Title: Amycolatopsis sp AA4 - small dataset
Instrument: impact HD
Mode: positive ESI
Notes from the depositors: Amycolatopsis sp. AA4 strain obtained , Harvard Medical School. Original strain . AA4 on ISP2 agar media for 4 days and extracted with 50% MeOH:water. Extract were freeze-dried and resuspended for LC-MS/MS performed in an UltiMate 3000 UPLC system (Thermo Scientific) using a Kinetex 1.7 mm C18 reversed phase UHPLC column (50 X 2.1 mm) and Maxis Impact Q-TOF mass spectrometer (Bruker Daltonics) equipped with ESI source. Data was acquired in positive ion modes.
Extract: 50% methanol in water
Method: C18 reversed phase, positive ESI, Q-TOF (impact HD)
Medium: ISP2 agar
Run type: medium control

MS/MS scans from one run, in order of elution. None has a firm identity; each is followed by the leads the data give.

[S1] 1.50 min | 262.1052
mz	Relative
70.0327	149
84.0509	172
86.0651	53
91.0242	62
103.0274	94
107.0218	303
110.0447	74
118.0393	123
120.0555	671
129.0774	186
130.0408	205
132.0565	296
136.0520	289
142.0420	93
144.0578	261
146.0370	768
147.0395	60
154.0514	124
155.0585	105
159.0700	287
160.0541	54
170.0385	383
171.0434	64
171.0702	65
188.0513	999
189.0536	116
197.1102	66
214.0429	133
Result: Small ions: 120.0555 C6H6N3+, 118.0393 C6H4N3+.

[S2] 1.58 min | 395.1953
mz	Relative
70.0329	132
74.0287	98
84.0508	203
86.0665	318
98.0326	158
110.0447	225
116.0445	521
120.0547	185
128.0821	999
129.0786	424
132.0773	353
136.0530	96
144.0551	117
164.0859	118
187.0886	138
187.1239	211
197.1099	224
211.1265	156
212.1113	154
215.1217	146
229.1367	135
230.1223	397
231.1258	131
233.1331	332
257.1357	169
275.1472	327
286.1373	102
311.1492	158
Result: Small ions: 144.0551 C8H6N3+, 120.0547 C6H6N3+.

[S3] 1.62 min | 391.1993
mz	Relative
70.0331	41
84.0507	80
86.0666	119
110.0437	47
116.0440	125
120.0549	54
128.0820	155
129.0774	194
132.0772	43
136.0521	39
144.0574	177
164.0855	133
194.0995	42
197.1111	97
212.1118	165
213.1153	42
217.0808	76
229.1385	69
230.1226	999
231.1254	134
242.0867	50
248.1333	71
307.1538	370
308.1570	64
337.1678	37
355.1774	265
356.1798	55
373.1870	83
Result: Precursor loses 2 H2O to 355.1774. Small ions: 120.0549 C6H6N3+.

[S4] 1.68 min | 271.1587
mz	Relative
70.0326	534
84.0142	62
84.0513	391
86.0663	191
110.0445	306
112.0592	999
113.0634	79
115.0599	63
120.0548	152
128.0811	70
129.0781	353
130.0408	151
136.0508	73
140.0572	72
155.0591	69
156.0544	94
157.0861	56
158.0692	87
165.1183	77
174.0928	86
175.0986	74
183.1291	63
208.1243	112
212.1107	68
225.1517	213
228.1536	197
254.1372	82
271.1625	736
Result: Precursor loses CH2O2 to 225.1517. Small ions: 128.0811 C5H10N3O+.

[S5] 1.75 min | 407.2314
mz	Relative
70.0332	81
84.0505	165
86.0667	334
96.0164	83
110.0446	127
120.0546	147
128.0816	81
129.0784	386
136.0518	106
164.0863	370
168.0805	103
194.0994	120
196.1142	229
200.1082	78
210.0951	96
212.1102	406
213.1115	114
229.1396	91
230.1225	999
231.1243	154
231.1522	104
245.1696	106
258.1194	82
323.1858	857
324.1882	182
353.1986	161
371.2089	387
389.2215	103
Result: Precursor loses H2O to 389.2215, 2 H2O to 371.2089, 3 H2O to 353.1986. Small ions: 128.0816 C5H10N3O+.

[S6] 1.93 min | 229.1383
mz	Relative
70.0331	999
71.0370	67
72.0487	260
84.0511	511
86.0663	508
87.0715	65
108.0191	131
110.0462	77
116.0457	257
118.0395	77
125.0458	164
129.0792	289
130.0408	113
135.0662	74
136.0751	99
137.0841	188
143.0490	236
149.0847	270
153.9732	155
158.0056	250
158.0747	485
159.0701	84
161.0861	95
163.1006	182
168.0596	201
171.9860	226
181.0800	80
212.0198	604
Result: Not annotated.

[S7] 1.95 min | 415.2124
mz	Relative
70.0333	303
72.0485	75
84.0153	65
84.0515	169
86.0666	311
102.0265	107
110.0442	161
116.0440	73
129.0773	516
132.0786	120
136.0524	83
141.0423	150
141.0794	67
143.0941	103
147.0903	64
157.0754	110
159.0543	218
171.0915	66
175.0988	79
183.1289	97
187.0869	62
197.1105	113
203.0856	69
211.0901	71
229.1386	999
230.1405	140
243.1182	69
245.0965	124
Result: Small ions: 171.0915 C11H11N2+, 157.0754 C10H9N2+.

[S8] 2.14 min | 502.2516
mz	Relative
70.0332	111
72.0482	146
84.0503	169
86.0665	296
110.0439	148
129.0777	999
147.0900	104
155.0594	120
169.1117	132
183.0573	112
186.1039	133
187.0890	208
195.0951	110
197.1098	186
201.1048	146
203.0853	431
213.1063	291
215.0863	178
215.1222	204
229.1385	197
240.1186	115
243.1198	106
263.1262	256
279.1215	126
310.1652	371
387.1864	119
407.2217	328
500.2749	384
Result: Unknown.

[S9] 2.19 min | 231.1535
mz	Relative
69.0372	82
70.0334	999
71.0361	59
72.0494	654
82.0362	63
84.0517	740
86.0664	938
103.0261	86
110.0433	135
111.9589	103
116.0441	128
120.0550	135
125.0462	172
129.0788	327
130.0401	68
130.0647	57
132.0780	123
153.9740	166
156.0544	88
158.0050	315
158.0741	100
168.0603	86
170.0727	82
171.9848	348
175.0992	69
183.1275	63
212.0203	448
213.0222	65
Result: Unassigned.

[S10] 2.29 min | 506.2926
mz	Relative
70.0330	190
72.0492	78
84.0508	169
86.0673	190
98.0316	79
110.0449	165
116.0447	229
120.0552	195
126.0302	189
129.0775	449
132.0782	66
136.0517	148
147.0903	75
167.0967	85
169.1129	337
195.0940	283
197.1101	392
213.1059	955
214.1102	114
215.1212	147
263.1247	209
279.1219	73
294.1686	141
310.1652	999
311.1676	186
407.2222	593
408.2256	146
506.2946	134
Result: Small ions: 120.0552 C6H6N3+.

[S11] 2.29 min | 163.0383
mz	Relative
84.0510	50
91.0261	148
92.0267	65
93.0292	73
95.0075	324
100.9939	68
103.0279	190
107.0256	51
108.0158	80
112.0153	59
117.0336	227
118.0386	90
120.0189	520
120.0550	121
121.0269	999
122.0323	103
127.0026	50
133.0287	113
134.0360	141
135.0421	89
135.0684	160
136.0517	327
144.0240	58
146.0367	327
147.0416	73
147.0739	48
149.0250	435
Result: Precursor loses CH2O to 133.0287, C2H2O to 121.0269, CH2O2 to 117.0336.

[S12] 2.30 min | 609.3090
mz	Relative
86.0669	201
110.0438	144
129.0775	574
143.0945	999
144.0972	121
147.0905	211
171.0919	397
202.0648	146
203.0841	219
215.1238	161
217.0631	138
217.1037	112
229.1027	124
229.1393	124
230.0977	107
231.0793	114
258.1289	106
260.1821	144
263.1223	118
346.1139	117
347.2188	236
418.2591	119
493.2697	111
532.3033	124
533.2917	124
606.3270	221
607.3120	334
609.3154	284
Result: Small ions: 171.0919 C11H11N2+.

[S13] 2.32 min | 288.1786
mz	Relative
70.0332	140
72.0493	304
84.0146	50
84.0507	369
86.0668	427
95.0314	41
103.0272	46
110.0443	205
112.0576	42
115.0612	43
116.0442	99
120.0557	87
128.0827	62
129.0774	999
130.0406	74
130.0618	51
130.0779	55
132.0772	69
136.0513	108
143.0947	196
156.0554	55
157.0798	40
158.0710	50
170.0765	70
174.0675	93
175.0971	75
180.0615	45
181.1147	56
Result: No confident match or formula.

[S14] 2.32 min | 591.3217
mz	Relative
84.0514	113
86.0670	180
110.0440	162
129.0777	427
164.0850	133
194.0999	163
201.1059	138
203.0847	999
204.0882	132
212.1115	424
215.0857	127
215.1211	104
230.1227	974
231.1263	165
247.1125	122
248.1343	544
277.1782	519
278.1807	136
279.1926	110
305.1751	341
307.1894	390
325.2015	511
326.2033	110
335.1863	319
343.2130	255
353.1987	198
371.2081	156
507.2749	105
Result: No annotation.

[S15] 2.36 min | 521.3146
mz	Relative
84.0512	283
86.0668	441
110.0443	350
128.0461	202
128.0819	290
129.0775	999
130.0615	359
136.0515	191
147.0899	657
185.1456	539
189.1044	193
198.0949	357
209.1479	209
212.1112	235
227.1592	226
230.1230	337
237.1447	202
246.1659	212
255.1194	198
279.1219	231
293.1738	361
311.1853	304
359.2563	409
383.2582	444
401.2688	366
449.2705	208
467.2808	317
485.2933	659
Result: Precursor loses 2 H2O to 485.2933, 3 H2O to 467.2808.
